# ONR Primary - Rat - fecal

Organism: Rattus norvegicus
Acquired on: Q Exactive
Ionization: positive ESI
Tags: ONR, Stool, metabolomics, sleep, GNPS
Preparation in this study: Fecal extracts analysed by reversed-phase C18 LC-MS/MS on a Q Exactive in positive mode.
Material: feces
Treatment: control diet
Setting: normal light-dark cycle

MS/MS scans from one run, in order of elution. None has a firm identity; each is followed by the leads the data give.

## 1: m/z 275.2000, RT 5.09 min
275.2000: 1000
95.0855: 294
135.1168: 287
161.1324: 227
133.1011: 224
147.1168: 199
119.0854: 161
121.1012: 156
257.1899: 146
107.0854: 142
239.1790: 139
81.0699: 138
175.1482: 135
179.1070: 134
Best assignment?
Neutral losses: H2O to 257.1899, 2 H2O to 239.1790. Fragments with one fitting formula: 161.1324 C12H17+, 147.1168 C11H15+, 135.1168 C10H15+, 133.1011 C10H13+, 121.1012 C9H13+, 119.0854 C9H11+, 107.0854 C8H11+, 95.0855 C7H11+.

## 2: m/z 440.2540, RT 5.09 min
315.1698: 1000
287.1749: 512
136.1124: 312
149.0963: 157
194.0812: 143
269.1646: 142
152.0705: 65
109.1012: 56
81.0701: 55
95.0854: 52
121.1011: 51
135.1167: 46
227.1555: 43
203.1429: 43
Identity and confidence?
Best ion formula, uncertain: C25H34N3O4+. This spectrum alone may not be enough to confirm it.

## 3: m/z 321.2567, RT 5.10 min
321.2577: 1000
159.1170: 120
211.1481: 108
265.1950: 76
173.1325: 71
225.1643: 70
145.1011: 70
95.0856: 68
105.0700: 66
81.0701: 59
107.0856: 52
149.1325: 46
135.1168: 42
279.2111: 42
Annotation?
Neutral losses: C3H6 to 279.2111, C4H8 to 265.1950. Best ion formula, uncertain: C24H33+. This scan alone may not settle the call.
Ranked candidates for C24H36O2 [M+H-2H2O]+: CC12CCC(O)CC1=CC(O)C1C2CCC2(C)C(C3=CCCC3)CCC12 (26%); CC#CC(C)(O)C1CCC2C3CC=C4CC(O)CCC4(C)C3CCC21C (5%); CC12CCC(C3=CCCC3)CC1=CC(O)C1C2CCC2(C)C(O)CCC12 (5%); C=CCC1(O)CC2C3CC=C4CC(O)CCC4(C)C3CCC2(C)C1=CC (3%); other (61%)

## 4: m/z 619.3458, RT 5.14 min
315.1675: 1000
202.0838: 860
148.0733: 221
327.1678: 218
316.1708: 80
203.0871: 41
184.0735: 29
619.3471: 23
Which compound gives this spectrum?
Assigned ions: 202.0838 C10H13NNaO2+, 148.0733 C7H11NNaO+. [M+Na]+ of C33H48N4O6, probably Stercobilinogen, CCC1C(=O)NC(Cc2[nH]c(Cc3[nH]c(CC4NC(=O)C(C)C4CC)c(C)c3CCC(=O)O)c(CCC(=O)O)c2C)C1C.
Ranked candidates for C33H48N4O6 [M+Na]+: Stercobilinogen, CCC1C(=O)NC(Cc2[nH]c(Cc3[nH]c(CC4NC(=O)C(C)C4CC)c(C)c3CCC(=O)O)c(CCC(=O)O)c2C)C1C (77%); other (23%)

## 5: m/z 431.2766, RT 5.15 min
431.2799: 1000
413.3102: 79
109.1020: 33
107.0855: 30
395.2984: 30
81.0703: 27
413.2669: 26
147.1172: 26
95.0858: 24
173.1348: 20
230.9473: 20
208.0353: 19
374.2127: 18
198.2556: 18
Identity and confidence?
Neutral losses: H2O to 413.2669. Fragments with one fitting formula: 147.1172 C11H15+, 107.0855 C8H11+, 95.0858 C7H11+, 81.0703 C6H9+.

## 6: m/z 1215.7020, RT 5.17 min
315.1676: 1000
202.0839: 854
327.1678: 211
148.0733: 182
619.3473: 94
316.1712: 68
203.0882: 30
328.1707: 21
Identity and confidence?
Best ion formula, uncertain: C66H96N8NaO12+. Likely class: Tetrapyrroles and derivatives.
Ranked candidates for C33H48N4O6 [2M+Na]+: Stercobilinogen, CCC1C(=O)NC(Cc2[nH]c(Cc3[nH]c(CC4NC(=O)C(C)C4CC)c(C)c3CCC(=O)O)c(CCC(=O)O)c2C)C1C (30%); other (70%)

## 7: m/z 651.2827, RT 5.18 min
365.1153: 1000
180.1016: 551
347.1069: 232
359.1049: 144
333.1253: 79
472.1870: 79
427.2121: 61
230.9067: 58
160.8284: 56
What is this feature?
Ranked ion formulas (unconfirmed): C40H40N2NaO5+ (88% of fragment height). If right, neutral C40H40N2O5, [M+Na]+. Assuming C40H40N2NaO5+: assigned ions: 365.1153 C23H18NaO3+, 359.1049 C24H16NaO2+, 347.1069 C25H15O2+, 180.1016 C10H14NO2+.

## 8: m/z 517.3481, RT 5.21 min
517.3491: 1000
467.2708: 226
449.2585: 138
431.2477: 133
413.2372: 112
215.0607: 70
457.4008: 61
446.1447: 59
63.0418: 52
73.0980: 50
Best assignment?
Best ion formula, uncertain: C29H50NaO6+. This scan alone may not settle the call.

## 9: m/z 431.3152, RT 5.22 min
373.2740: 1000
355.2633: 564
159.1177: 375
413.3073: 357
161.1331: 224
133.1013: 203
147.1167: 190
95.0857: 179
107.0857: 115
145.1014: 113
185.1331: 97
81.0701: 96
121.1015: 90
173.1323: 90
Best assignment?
Assigned ions: 373.2740 C24H37O3+, 355.2633 C24H35O2+, 159.1177 C12H15+. Tentatively CC(CCC(=O)OCCCO)C1CCC2C3C(O)C(O)C4CC(O)CCC4(C)C3CCC12C or a related isomer (C27H46O6, [M+H-2H2O]+). Likely class: Steroids and steroid derivatives.
Ranked candidates for C27H46O6 [M+H-2H2O]+: CC(CCC(=O)OCCCO)C1CCC2C3C(O)C(O)C4CC(O)CCC4(C)C3CCC12C (13%); other (87%)

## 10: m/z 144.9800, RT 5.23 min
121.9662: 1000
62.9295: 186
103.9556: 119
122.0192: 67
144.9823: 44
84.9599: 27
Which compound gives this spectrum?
Likely inorganic or metal-containing ion.

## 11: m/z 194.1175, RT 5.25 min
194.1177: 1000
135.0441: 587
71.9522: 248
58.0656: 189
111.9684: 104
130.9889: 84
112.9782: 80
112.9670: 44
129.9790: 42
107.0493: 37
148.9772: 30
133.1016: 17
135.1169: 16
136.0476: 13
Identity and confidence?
Neutral losses: C3H9N to 135.0441. Likely formula C11H16NO2 ([M]+, ion C11H16NO2+).
Ranked candidates for C11H16NO2 [M]+: (4-carboxyphenyl)methyl-trimethylazanium, C[N+](C)(C)Cc1ccc(C(=O)O)cc1 (48%); (3-carboxyphenyl)methyl-trimethylazanium, C[N+](C)(C)Cc1cccc(C(=O)O)c1 (3%); other (49%)

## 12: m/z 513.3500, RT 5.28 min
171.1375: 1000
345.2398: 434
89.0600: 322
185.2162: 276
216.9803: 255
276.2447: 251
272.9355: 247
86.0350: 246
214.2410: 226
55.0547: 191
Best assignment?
Fragments with one fitting formula: 89.0600 C4H9O2+, 55.0547 C4H7+. Often a marker: 89.0600 (polyethylene glycol unit); isomers are possible.

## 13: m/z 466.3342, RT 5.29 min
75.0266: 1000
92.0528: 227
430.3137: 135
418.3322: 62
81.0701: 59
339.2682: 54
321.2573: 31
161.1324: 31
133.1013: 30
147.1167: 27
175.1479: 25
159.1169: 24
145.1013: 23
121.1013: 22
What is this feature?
Neutral losses: 2 H2O to 430.3137. Main product ions: 430.3137 C27H44NOS+, 418.3322 C26H44NO3+, 92.0528 C3H10NS+, 75.0266 C3H7S+. Tentatively CSCCNC(=O)CCC(C)C1CCC2C3CCC4CC(O)CCC4(C)C3CC(O)C12C or a related isomer (C27H47NO3S, [M+H]+). Likely class: Steroids and steroid derivatives.
Ranked candidates for C27H47NO3S [M+H]+: CSCCNC(=O)CCC(C)C1CCC2C3CCC4CC(O)CCC4(C)C3CC(O)C12C (24%); CSCCNC(=O)CCC(C)C1CCC2C3C(O)CC4CC(O)CCC4(C)C3CCC12C (19%); other (57%)

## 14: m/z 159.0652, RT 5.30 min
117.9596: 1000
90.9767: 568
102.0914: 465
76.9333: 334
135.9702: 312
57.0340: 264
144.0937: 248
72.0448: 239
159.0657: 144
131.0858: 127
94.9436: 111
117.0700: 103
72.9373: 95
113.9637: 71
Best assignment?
Likely inorganic or metal-containing ion. This scan alone may not settle the call.

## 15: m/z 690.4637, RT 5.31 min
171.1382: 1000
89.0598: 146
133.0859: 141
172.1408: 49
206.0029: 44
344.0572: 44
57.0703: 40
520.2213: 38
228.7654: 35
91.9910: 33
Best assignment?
Peaks explained: 171.1382 C10H19O2+, 89.0598 C4H9O2+. [M+NH4]+ of C32H64O14, probably CCCCCCCC(=O)OCCOCCOCCOCCOCCOCCOCCOCCOCCOCCOCCOCCO. Likely class: Fatty Acyls.
Ranked candidates for C32H64O14 [M+NH4]+: CCCCCCCC(=O)OCCOCCOCCOCCOCCOCCOCCOCCOCCOCCOCCOCCO (75%); other (25%)

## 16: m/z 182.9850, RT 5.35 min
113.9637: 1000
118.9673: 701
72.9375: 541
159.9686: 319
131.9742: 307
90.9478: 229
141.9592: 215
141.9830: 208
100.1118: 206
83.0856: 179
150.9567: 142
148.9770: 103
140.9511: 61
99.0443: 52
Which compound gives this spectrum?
Likely inorganic or metal-containing ion.

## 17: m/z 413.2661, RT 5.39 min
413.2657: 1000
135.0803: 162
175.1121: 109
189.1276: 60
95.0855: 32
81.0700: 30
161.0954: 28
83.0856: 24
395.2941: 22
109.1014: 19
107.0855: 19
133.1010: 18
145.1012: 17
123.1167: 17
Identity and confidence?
Peaks explained: 175.1121 C12H15O+, 135.0803 C9H11O+. Tentatively 3a,7k-chenodeoxy-cholic-acid, CC(CCC(=O)O)C1CCC2C3C(=O)CC4CC(O)CCC4(C)C3CCC12C or a related isomer (C24H38O4, [M+Na]+).
Ranked candidates for C24H38O4 [M+Na]+: Apocholic acid, CC(CCC(=O)O)C1CCC2=C3CCC4CC(O)CCC4(C)C3CC(O)C21C (30%); 3a,7k-chenodeoxy-cholic-acid, CC(CCC(=O)O)C1CCC2C3C(=O)CC4CC(O)CCC4(C)C3CCC12C (20%); CC(CCC(=O)O)C1CCC2C3CC(=O)C4CC(O)CCC4(C)C3CCC12C (10%); other (40%)

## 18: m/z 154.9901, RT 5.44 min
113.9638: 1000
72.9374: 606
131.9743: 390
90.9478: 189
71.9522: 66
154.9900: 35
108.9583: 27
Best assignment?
Likely inorganic or metal-containing ion.

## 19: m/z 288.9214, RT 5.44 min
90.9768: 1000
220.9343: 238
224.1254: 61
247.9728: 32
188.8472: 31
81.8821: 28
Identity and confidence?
Likely inorganic or metal-containing ion.

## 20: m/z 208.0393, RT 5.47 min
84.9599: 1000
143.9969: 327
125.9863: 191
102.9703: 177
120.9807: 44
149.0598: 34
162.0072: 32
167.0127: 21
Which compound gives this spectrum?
Reads as calcium adduct ion (CaC7H10N3O2+).

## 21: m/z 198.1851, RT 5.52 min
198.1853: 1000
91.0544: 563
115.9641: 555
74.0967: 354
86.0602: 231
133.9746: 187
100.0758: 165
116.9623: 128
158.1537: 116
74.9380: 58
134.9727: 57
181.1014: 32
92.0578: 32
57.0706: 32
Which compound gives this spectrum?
Assigned ions: 91.0544 C7H7+, 86.0602 C4H8NO+, 74.0967 C4H12N+. Best ion formula, uncertain: C12H24NO+.

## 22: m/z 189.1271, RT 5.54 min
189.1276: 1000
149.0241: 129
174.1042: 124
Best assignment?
Likely formula C13H16O ([M+H]+, ion C13H17O+).

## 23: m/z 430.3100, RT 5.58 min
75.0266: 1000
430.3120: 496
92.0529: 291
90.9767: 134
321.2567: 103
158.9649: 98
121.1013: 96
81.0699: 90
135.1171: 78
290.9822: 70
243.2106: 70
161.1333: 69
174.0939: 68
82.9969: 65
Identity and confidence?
Fragments with one fitting formula: 135.1171 C10H15+, 121.1013 C9H13+, 81.0699 C6H9+.

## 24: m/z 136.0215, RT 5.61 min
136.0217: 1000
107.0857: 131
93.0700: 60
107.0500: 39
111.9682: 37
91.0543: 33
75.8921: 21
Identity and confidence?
Best ion formula, uncertain: C7H6NS+. This scan alone may not settle the call.

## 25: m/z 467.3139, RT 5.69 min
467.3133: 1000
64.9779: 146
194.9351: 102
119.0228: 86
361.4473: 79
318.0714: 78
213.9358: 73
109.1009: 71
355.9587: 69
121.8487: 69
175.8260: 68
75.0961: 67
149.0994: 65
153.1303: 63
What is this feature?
Best ion formula, uncertain: C28H44NaO4+. This ion alone may not settle the call.

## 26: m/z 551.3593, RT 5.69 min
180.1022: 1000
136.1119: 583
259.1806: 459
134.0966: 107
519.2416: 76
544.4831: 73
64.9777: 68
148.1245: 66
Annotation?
Fragments with one fitting formula: 136.1119 C9H14N+, 134.0966 C9H12N+. Ranked ion formulas (unconfirmed): C32H47N4O4+ (79% of fragment height).

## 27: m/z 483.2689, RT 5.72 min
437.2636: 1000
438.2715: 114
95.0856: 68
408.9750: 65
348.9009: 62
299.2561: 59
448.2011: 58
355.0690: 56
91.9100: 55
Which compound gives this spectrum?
Neutral losses: CH2O2 to 437.2636. Fragments with one fitting formula: 95.0856 C7H11+. Ranked ion formulas (unconfirmed): C24H39N2O8+ (52% of fragment height).

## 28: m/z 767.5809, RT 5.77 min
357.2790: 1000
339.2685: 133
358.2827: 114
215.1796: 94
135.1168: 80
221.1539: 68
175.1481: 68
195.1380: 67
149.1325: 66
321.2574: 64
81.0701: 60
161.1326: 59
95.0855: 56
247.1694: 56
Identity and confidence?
Peaks explained: 357.2790 C24H37O2+, 339.2685 C24H35O+. Tentatively CC(CCC(=O)OC1CCC2(C)C(CCC3C2CC(O)C2(C)C(C(C)CCC(=O)O)CCC32)C1)C1CCC2C3CCC4CC(O)CCC4(C)C3CC(O)C12C or a related isomer (C48H78O7, [M+H]+). Likely class: Steroids and steroid derivatives.

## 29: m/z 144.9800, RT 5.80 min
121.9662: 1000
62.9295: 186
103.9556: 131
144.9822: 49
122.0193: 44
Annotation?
Likely inorganic or metal-containing ion.
